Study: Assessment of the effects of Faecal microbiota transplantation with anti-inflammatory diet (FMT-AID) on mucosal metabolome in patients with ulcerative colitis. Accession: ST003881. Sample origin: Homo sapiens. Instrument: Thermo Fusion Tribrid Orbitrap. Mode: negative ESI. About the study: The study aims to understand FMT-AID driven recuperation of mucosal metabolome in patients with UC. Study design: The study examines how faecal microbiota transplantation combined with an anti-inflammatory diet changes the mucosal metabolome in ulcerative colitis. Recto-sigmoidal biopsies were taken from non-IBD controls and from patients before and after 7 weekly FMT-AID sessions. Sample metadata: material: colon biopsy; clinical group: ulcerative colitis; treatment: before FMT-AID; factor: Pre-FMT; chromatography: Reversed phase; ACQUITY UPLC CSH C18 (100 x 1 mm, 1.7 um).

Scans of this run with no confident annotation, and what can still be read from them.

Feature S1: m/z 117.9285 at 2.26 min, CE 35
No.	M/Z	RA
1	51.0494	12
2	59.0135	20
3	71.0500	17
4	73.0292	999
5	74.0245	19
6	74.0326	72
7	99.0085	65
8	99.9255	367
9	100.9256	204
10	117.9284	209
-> Likely inorganic or metal-containing ion. This scan alone may not settle the call. Confidence 0.78.

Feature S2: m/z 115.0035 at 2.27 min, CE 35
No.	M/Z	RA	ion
1	71.0135	999	C3H3O2- (CO2 lost)
2	94.8745	22
3	97.9310	182
4	115.0035	99	C4H3O4- (precursor)
-> Best ion formula, uncertain: C4H3O4-. Confidence 0.73.

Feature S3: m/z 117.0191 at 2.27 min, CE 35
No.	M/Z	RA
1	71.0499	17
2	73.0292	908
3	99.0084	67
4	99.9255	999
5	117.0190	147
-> Composition C4H5O4-; not identified further. The spectrum may be mixed.
